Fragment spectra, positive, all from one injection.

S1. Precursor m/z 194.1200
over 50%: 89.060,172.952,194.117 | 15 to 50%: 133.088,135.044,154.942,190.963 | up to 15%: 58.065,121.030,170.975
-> Fragments: 135.044 C8H7O2+, 58.065 C3H8N+. Likely formula C11H15NO2 ([M+H]+, ion C11H16NO2+). (p = 0.86). tR 0.5 min.

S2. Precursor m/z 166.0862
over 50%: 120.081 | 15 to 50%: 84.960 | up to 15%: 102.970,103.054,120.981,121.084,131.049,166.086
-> Neutral losses: CH2O2 to 120.081. Likely Phenylalanine, NC(Cc1ccccc1)C(=O)O (C9H11NO2, [M+H]+). (p = 0.83). tR 0.6 min.
Candidates for C9H11NO2 [M+H]+, with the chance of each: Phenylalanine, NC(Cc1ccccc1)C(=O)O, p=0.83; other, p=0.17

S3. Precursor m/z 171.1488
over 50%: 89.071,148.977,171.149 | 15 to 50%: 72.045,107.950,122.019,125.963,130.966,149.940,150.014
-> Fragment formulas: 89.071 C3H9N2O+, 72.045 C3H6NO+. Best ion formula, uncertain: C9H19N2O+. Some main peaks are unassigned, so the spectrum may be mixed. tR 0.5 min.

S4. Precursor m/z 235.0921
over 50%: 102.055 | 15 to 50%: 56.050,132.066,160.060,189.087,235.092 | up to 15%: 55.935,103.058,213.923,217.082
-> Neutral losses: H2O to 217.082, CH2O2 to 189.087, C2H5NO2 to 160.060. Main product ions: 160.060 C6H10NO4+, 102.055 C4H8NO2+. Likely Ethylenediaminetriacetic acid, O=C(O)CNCCN(CC(=O)O)CC(=O)O (C8H14N2O6, [M+H]+). Class: Carboxylic acids and derivatives. (p = 0.70). tR 0.5 min.
Candidates for C8H14N2O6 [M+H]+, with the chance of each: Ethylenediaminetriacetic acid, O=C(O)CNCCN(CC(=O)O)CC(=O)O, p=0.70; other, p=0.30

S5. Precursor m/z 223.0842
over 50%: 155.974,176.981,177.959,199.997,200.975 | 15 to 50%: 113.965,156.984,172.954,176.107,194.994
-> Unassigned. tR 0.6 min.

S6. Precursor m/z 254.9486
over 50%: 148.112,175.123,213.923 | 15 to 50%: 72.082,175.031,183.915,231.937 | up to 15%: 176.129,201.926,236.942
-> Probably not a sample metabolite as such: iron adduct ion, FeC4H9NO6S+. (p = 0.67). tR 0.6 min.

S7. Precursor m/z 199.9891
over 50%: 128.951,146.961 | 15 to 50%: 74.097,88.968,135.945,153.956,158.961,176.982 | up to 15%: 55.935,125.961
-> Likely inorganic or metal-containing ion. (p = 0.80). tR 0.6 min.

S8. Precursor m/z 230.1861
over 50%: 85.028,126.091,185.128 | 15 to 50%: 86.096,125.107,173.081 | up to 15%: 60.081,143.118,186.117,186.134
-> Neutral losses: C2H7N to 185.128. Peaks explained: 185.128 C9H17N2O2+, 126.091 C7H12NO+, 125.107 C7H13N2+, 85.028 C4H5O2+. Best ion formula, uncertain: C11H24N3O2+. (p = 0.53). tR 0.6 min.

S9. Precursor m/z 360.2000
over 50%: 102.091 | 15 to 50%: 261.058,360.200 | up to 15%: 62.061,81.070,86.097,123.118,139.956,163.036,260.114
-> Peaks explained: 260.114 C11H18NO6+, 102.091 C5H12NO+, 62.061 C2H8NO+. Likely formula C17H29NO7 ([M+H]+, ion C17H30NO7+). (p = 0.87). tR 0.7 min.
Candidates for C17H29NO7 [M+H]+, with the chance of each: CC1(C)CC(OC(=O)CC(CC(=O)O)C(=O)O)CC(C)(C)N1CCO (in silico), p=0.13; other, p=0.87

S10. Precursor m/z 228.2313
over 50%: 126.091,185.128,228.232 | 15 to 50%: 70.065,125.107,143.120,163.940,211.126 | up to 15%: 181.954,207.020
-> Best ion formula, uncertain: C14H30NO+. A better scan would help confirm this. Some main peaks are unassigned, so the spectrum may be mixed. tR 0.6 min.

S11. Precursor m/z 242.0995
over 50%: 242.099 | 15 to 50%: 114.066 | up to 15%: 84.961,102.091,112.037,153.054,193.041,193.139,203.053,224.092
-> Assigned ions: 112.037 C3H7NNaO2+, 102.091 C5H12NO+. The ion is C9H17NNaO5+. tR 0.5 min.

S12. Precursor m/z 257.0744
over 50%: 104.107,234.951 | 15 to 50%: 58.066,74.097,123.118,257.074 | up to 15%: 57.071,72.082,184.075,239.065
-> Tentatively Ethylenediaminetriacetic acid, O=C(O)CNCCN(CC(=O)O)CC(=O)O (C8H14N2O6, [M+Na]+). Class: Carboxylic acids and derivatives. This ion alone may not settle the call. (p = 0.58). tR 0.6 min.

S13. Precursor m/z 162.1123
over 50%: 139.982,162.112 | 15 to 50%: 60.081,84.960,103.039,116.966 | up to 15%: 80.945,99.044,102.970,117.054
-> Neutral losses: C2H7N to 117.054, C3H9N to 103.039. Fragments: 103.039 C4H7O3+, 60.081 C3H10N+. The ion is C7H16NO3+. tR 0.6 min.

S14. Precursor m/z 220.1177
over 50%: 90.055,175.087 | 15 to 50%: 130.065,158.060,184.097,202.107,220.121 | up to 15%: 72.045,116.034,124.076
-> Neutral losses: H2O to 202.107, 2 H2O to 184.097. Fragments: 202.107 C9H16NO4+, 90.055 C3H8NO2+. C9H17NO5, seen as [M+H]+; assigned to pantothenic acid, CC(C)(CO)C(O)C(=O)NCCC(=O)O. (p = 0.93). tR 0.5 min.
Candidates for C9H17NO5 [M+H]+, with the chance of each: pantothenic acid, CC(C)(CO)C(O)C(=O)NCCC(=O)O, p=0.93; other, p=0.07

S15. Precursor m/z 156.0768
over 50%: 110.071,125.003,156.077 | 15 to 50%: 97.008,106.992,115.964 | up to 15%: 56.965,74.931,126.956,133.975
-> Neutral losses: CH2O2 to 110.071. The ion is C6H10N3O2+. A better scan would help confirm this. Some main peaks are unassigned, so the spectrum may be mixed. tR 0.6 min.

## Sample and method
Species: Homo sapiens
MS platform: Q Exactive
Preparation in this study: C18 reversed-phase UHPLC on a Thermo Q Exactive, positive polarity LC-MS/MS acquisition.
Method: C18 RP-UHPLC, positive mode, Q Exactive
Material: blood plasma
Data set: ONR HumanStudy
